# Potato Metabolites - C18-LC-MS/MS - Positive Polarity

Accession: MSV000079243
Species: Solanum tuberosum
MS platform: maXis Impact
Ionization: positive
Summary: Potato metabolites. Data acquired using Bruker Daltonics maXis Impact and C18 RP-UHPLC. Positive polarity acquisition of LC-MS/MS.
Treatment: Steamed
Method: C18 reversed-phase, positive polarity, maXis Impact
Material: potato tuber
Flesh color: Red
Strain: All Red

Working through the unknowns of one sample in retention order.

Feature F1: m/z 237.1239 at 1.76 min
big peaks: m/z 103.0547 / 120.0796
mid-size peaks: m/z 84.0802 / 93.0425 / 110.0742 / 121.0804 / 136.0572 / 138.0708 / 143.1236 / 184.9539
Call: Likely formula C12H16N2O3 ([M+H]+, ion C12H17N2O3+).
Annotated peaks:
103.0547: C8H7+ (C4H10N2O3 lost)
84.0802: C5H10N+ (C7H7NO3 lost)

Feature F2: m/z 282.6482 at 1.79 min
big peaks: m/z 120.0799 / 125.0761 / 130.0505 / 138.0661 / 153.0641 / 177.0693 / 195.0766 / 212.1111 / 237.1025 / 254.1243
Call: Not annotated.

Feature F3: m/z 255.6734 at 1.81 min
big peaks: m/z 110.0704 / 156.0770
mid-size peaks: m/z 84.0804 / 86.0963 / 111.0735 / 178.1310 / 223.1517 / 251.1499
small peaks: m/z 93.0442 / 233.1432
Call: No annotation.

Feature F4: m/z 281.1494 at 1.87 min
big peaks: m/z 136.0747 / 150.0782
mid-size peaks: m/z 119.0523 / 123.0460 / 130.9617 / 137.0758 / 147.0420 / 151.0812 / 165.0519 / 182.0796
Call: Tentative composition C14H21N2O4+.
Structure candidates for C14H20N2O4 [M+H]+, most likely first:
21% 2-(5-aminopentanoylamino)-3-(4-hydroxyphenyl)propanoic acid, NCCCCC(=O)NC(Cc1ccc(O)cc1)C(=O)O
4% 2-(3-aminopentanoylamino)-3-(4-hydroxyphenyl)propanoic acid, CCC(N)CC(=O)NC(Cc1ccc(O)cc1)C(=O)O
75% none of these
Annotated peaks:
182.0796: C9H12NO3+ (C5H9NO lost)
150.0782: C8H10N2O+•
136.0747: C8H10NO+ (C6H11NO3 lost)

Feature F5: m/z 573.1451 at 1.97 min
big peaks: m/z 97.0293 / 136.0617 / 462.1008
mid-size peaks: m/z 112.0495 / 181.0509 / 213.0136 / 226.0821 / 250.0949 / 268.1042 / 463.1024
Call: Tentatively Nc1ccn(C2OC(CO)C(O)C2OP(=O)(O)OCC2OC(n3cnc4c(N)ncnc43)C(O)C2O)c(=O)n1 or a related isomer (C19H25N8O11P, [M+H]+).
Structure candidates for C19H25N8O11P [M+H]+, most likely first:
17% Nc1ccn(C2OC(COP(=O)(O)OC3C(CO)OC(n4cnc5c(N)ncnc54)C3O)C(O)C2O)c(=O)n1
15% Nc1ccn(C2OC(COP(=O)(O)OC3C(O)C(CO)OC3n3cnc4c(N)ncnc43)C(O)C2O)c(=O)n1
13% Nc1ccn(C2OC(CO)C(O)C2OP(=O)(O)OCC2OC(n3cnc4c(N)ncnc43)C(O)C2O)c(=O)n1
5% CpA, Nc1ccn(C2OC(CO)C(OP(=O)(O)OCC3OC(n4cnc5c(N)ncnc54)C(O)C3O)C2O)c(=O)n1
50% none of these
Annotated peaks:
136.0617: C5H6N5+
97.0293: C5H5O2+

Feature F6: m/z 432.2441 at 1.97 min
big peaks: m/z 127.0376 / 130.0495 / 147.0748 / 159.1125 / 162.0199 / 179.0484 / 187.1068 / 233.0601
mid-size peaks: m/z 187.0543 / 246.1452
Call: Tentative composition C18H34N5O7+. A better scan would help confirm this.
Annotated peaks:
246.1452: C10H20N3O4+ (C8H14N2O3 lost)
187.1068: C8H15N2O3+
179.0484: C13H7O+
159.1125: C7H15N2O2+
130.0495: C5H8NO3+

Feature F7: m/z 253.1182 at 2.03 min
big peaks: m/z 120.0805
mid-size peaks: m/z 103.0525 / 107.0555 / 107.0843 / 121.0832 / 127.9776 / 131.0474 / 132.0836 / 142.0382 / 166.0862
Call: Likely formula C12H16N2O4 ([M+H]+, ion C12H17N2O4+).
Annotated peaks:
166.0862: C9H12NO2+ (C3H5NO2 lost)
107.0843: C8H11+ (C4H6N2O4 lost)

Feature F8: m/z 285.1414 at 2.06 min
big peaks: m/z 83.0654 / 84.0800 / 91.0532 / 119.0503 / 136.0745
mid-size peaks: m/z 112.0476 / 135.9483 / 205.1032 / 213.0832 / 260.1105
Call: Small ions: 84.0800 C5H10N+. Often a marker: 84.0800 (lysine or pipecolate immonium); isomers are possible.

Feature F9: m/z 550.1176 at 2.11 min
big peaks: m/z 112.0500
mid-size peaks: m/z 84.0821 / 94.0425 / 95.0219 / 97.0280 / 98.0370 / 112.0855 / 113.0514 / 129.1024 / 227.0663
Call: Tentative composition C18H25N5O13P+.
Structure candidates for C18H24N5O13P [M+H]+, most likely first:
22% Nc1ccn(C2OC(CO)C(OP(=O)(O)OCC3OC(n4ccc(=O)[nH]c4=O)C(O)C3O)C2O)c(=O)n1
17% Nc1ccn(C2OC(COP(=O)(O)OC3C(CO)OC(n4ccc(=O)[nH]c4=O)C3O)C(O)C2O)c(=O)n1
9% Nc1ccn(C2OC(COP(=O)(O)OC3C(O)C(CO)OC3n3ccc(=O)[nH]c3=O)C(O)C2O)c(=O)n1
3% Nc1ccn(C2OC(CO)C(C(OP(=O)(O)O)C3OC(n4ccc(=O)[nH]c4=O)C(O)C3O)C2O)c(=O)n1
3% Nc1ccn(C2OC(CO)C(OP(=O)(O)C(O)C3OC(n4ccc(=O)[nH]c4=O)C(O)C3O)C2O)c(=O)n1
46% none of these
Annotated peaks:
112.0500: C4H6N3O+
97.0280: C5H5O2+

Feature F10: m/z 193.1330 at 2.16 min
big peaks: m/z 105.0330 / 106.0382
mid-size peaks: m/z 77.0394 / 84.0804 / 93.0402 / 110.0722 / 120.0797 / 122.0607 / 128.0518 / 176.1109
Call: Likely formula C11H16N2O ([M+H]+, ion C11H17N2O+). Class: Benzene and substituted derivatives.
Annotated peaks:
122.0607: C7H8NO+ (C4H9N lost)
105.0330: C7H5O+ (C4H12N2 lost)
84.0804: C5H10N+ (C6H7NO lost)
77.0394: C6H5+ (C5H12N2O lost)

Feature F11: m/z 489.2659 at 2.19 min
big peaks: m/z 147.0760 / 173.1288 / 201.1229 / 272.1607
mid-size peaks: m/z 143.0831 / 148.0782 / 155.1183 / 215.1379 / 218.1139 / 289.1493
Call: Unassigned.

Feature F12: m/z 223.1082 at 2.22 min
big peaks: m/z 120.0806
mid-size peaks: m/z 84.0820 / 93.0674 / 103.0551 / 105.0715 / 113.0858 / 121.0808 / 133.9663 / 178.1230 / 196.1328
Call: Likely formula C11H14N2O3 ([M+H]+, ion C11H15N2O3+).
Structure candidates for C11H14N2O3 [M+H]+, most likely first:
26% Glycyl-phenylalanine, NCC(=O)NC(Cc1ccccc1)C(=O)O
74% none of these
Annotated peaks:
103.0551: C8H7+ (C3H8N2O3 lost)

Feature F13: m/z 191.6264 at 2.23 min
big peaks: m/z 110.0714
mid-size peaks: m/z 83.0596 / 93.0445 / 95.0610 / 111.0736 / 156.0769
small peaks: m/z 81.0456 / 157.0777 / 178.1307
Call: Not annotated.

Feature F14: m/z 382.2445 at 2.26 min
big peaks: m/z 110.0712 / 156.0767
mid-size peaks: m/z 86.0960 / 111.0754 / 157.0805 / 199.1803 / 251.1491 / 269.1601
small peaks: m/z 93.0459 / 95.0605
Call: Tentatively CCC(C)C(NC(=O)C(N)CC(C)C)C(=O)NC(Cc1cnc[nH]1)C(=O)O or a related isomer (C18H31N5O4, [M+H]+). Class: Polypeptides.
Annotated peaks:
269.1601: C12H21N4O3+ (C6H11NO lost)
251.1491: C12H19N4O2+ (C6H13NO2 lost)
199.1803: C11H23N2O+ (C7H9N3O3 lost)
156.0767: C6H10N3O2+
110.0712: C5H8N3+
95.0605: C5H7N2+
93.0459: C5H5N2+
86.0960: C5H12N+

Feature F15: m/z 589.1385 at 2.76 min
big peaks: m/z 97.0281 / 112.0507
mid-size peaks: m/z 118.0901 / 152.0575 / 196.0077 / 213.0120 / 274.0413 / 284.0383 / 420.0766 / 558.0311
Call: Likely formula C19H25N8O12P ([M+H]+, ion C19H26N8O12P+).
Structure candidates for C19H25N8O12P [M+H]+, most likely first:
32% Nc1ccn(C2OC(COP(=O)(O)OC3C(CO)OC(n4cnc5c(=O)[nH]c(N)nc54)C3O)C(O)C2O)c(=O)n1
8% Nc1ccn(C2OC(CO)C(OP(=O)(O)OCC3OC(n4cnc5c(=O)[nH]c(N)nc54)C(O)C3O)C2O)c(=O)n1
8% N=c1ccn(C2OC(CO)C(O)C2OP(=O)(O)OCC2OC(n3cnc4c(O)nc(=N)[nH]c43)C(O)C2O)c(O)n1
5% N=C1N=C2C(N=CN2C2OC(CO)C(C(OP(=O)(O)O)C3OC(n4ccc(N)nc4=O)C(O)C3O)C2O)C(=O)N1
5% Nc1ccn(C2OC(COP(=O)(O)OCC3OC(n4cnc5c(=O)[nH]c(N)nc54)C(O)C3O)C(O)C2O)c(=O)n1
42% none of these
Annotated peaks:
196.0077: C4H6NO8+
112.0507: C4H6N3O+
97.0281: C5H5O2+

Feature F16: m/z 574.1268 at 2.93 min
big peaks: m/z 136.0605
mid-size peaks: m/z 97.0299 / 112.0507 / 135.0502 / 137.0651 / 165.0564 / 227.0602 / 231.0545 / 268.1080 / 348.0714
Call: Tentative composition C19H25N7O12P+.
Structure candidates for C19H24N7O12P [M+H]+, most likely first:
39% Nc1ncnc2c1ncn2C1OC(CO)C(OP(=O)(O)OCC2OC(n3ccc(=O)[nH]c3=O)C(O)C2O)C1O
6% Uridylyladenosine, Nc1ncnc2c1ncn2C1OC(COP(=O)(O)OC2C(CO)OC(n3ccc(=O)[nH]c3=O)C2O)C(O)C1O
4% Nc1ncnc2c1ncn2C1OC(CO)C(O)C1OP(=O)(O)OCC1OC(n2ccc(=O)[nH]c2=O)C(O)C1O
51% none of these
Annotated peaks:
112.0507: C4H6N3O+

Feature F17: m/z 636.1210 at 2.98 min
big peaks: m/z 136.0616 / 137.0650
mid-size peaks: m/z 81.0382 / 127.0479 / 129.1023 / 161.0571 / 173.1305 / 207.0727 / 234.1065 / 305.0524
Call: Likely formula C20H27N7O13P2 ([M+H]+, ion C20H28N7O13P2+).
Structure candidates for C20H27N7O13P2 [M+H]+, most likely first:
39% Cc1cn(C2CC(O)C(COP(=O)(O)OC3CC(n4cnc5c(N)ncnc54)OC3COP(=O)(O)O)O2)c(=O)[nH]c1=O
6% Cc1cn(C2CC(OP(=O)(O)OCC3OC(n4cnc5c(N)ncnc54)CC3O)C(COP(=O)(O)O)O2)c(=O)[nH]c1=O
4% Cc1cn(C2CC(O)C(C(OP(=O)(O)O)C3CC(n4cnc5c(N)ncnc54)OC3COP(=O)(O)O)O2)c(=O)[nH]c1=O
3% Cc1cn(C2CCC(C(OP(=O)(O)O)C3C(O)C(COP(=O)(O)O)OC3n3cnc4c(N)ncnc43)O2)c(=O)[nH]c1=O
3% Cc1cn(C2CC(OP(=O)(O)O)C(COP(=O)(O)OC3CC(n4cnc5c(N)ncnc54)OC3CO)O2)c(=O)[nH]c1=O
45% none of these
Annotated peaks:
207.0727: C5H11N4O5+
161.0571: C6H5N6+

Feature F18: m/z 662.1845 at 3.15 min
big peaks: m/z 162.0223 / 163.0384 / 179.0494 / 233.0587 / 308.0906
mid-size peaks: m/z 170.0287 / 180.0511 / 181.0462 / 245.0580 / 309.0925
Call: Likely formula C26H35N3O15S ([M+H]+, ion C26H36N3O15S+).
Annotated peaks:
181.0462: C4H9N2O6+
170.0287: C3H8NO7+
163.0384: C9H7O3+
162.0223: C5H8NO3S+

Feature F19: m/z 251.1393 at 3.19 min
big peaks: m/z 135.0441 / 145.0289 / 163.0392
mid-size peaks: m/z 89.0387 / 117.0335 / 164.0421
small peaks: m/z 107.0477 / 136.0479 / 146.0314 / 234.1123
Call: [M+H]+ of C13H18N2O3; best candidate, uncertain: Caffeoyl putrescin, NCCCCNC(=O)C=Cc1ccc(O)c(O)c1. Class: Cinnamic acids and derivatives.
Structure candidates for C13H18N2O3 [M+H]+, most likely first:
59% Caffeoyl putrescin, NCCCCNC(=O)C=Cc1ccc(O)c(O)c1
41% none of these
Annotated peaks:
163.0392: C9H7O3+ (C4H12N2 lost)
135.0441: C8H7O2+ (C5H12N2O lost)
117.0335: C8H5O+ (C5H14N2O2 lost)
89.0387: C7H5+ (C6H14N2O3 lost)

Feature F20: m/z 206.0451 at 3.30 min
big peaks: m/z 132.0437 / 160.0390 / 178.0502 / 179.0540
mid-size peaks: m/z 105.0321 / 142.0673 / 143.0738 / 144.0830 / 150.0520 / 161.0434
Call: The ion is C10H8NO4+. A better scan would help confirm this.
Structure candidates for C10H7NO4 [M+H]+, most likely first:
7% xanthurenic acid, O=C(O)c1cc(O)c2cccc(O)c2n1
3% 6-hydroxykynurenic acid, O=C(O)c1cc(=O)c2cc(O)ccc2[nH]1
90% none of these
Annotated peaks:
178.0502: C9H8NO3+ (CO lost)
160.0390: C9H6NO2+ (CH2O2 lost)
132.0437: C8H6NO+ (C2H2O3 lost)

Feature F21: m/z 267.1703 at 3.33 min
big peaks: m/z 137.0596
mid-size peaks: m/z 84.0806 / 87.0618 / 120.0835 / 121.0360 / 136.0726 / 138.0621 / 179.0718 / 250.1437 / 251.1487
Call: Likely formula C14H22N2O3 ([M+H]+, ion C14H23N2O3+). Class: Phenols.
Annotated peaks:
250.1437: C14H20NO3+ (NH3 lost)
137.0596: C8H9O2+ (C6H14N2O lost)
84.0806: C5H10N+ (C9H13NO3 lost)

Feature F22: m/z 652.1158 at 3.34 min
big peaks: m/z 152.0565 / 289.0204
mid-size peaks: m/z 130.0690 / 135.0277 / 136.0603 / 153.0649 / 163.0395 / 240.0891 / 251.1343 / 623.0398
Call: Likely formula C20H27N7O14P2 ([M+H]+, ion C20H28N7O14P2+).
Structure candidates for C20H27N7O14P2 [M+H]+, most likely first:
39% Cc1cn(C2CC(O)C(COP(=O)(O)OC3CC(n4cnc5c(=O)[nH]c(N)nc54)OC3COP(=O)(O)O)O2)c(=O)[nH]c1=O
6% Cc1cn(C2CC(O)C(C(OP(=O)(O)O)C3CC(n4cnc5c(=O)[nH]c(N)nc54)OC3COP(=O)(O)O)O2)c(=O)[nH]c1=O
5% Cc1cn(C2CC(OP(=O)(O)O)C(COP(=O)(O)O)(CC3OC(n4cnc5c(=O)[nH]c(N)nc54)CC3O)O2)c(=O)[nH]c1=O
50% none of these
Annotated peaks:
251.1343: C8H19N4O5+
136.0603: C4H10NO4+

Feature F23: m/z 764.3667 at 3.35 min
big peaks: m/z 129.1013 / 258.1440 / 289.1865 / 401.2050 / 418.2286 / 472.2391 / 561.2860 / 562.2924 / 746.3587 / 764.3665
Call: Tentatively CC(=O)NC1C(O)OC(CO)C(O)C1OC(C)C(=O)NC(C)C(=O)NC(CCC(=O)NC(CCCCN)C(=O)NC(C)C(=O)NC(C)C(=O)O)C(=O)O or a related isomer (C31H53N7O15, [M+H]+).
Structure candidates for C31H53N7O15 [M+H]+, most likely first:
43% CC(=O)NC1C(O)OC(CO)C(O)C1OC(C)C(=O)NC(C)C(=O)NC(CCC(=O)NC(CCCCN)C(=O)NC(C)C(=O)NC(C)C(=O)O)C(=O)O
57% none of these
Annotated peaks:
764.3665: precursor
746.3587: C31H52N7O14+ (H2O lost)
289.1865: C12H25N4O4+

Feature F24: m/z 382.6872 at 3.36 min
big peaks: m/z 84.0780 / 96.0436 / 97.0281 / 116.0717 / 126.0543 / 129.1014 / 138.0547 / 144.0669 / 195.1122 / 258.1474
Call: Small ions: 116.0717 C5H10NO2+.

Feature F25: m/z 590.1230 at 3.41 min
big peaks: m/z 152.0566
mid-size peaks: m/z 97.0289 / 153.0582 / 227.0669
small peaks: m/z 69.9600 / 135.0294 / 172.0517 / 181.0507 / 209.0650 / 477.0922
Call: Tentatively Nc1nc2c(ncn2C2OC(COP(=O)(O)OCC3OC(n4ccc(=O)[nH]c4=O)C(O)C3O)C(O)C2O)c(=O)[nH]1 or a related isomer (C19H24N7O13P, [M+H]+).
Structure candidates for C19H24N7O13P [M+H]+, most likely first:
10% Nc1nc2c(ncn2C2OC(CO)C(OP(=O)(O)OCC3OC(n4ccc(=O)[nH]c4=O)C(O)C3O)C2O)c(=O)[nH]1
6% N=c1nc(O)c2ncn(C3OC(COP(=O)(O)OC4C(O)C(CO)OC4n4ccc(O)nc4=O)C(O)C3O)c2[nH]1
5% Nc1nc2c(ncn2C2OC(COP(=O)(O)OC3C(CO)OC(n4ccc(=O)[nH]c4=O)C3O)C(O)C2O)c(=O)[nH]1
4% Nc1nc2c(ncn2C2OC(COP(=O)(O)OCC3OC(n4ccc(=O)[nH]c4=O)C(O)C3O)C(O)C2O)c(=O)[nH]1
75% none of these
Annotated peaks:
152.0566: C5H6N5O+
97.0289: C5H5O2+

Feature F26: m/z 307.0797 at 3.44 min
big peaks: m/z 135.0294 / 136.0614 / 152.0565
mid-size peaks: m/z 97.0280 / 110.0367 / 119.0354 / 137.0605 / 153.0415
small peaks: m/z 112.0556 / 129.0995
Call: Tentative composition C15H15O7+. The call may need more than this one scan. Some main peaks are unassigned, so the spectrum may be mixed.

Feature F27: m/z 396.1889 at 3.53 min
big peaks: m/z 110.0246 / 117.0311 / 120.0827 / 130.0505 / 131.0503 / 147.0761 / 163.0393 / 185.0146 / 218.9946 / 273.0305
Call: Small ions: 130.0505 C5H8NO3+, 110.0246 C5H4NO2+.

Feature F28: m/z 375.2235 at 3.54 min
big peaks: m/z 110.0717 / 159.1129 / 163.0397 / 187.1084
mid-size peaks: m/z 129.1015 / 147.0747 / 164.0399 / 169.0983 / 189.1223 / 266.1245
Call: Candidate ion formulas, none certain: C16H31N4O6+ (score 0.10, explains 83%).

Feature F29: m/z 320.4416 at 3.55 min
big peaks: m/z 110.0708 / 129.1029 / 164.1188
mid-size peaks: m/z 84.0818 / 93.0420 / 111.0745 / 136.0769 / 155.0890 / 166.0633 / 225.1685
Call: Small ions: 84.0818 C5H10N+. Often a marker: 84.0818 (lysine or pipecolate immonium); isomers are possible.

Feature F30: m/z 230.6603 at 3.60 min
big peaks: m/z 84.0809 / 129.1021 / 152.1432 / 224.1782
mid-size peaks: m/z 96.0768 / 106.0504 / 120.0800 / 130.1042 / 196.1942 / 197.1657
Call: Unassigned.

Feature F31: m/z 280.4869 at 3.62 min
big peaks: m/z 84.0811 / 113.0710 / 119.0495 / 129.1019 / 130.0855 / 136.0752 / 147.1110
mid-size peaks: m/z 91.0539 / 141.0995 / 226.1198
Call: Unknown.

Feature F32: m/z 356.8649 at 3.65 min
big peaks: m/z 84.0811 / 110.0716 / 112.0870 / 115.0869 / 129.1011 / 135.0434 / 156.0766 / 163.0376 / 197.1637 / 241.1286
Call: Small ions: 115.0869 C5H11N2O+, 84.0811 C5H10N+. Often a marker: 84.0811 (lysine or pipecolate immonium); isomers are possible.

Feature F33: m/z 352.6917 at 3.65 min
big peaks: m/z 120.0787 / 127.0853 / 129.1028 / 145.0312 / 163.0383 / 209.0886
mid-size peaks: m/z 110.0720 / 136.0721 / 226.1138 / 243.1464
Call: Unassigned.

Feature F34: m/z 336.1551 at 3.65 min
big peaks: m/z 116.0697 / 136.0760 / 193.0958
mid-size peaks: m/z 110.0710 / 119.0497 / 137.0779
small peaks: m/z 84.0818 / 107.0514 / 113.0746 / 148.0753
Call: Tentatively Gly-Tyr-Pro, NCC(=O)NC(Cc1ccc(O)cc1)C(=O)N1CCCC1C(=O)O or a related isomer (C16H21N3O5, [M+H]+).
Structure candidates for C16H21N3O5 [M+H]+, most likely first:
43% Gly-Tyr-Pro, NCC(=O)NC(Cc1ccc(O)cc1)C(=O)N1CCCC1C(=O)O
5% Tyr-Gly-Pro, NC(Cc1ccc(O)cc1)C(=O)NCC(=O)N1CCCC1C(=O)O
52% none of these
Annotated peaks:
193.0958: C10H13N2O2+ (C6H9NO3 lost)
148.0753: C9H10NO+ (C7H12N2O4 lost)
136.0760: C8H10NO+
119.0497: C8H7O+
116.0697: C5H10NO2+
110.0710: C5H8N3+
84.0818: C5H10N+
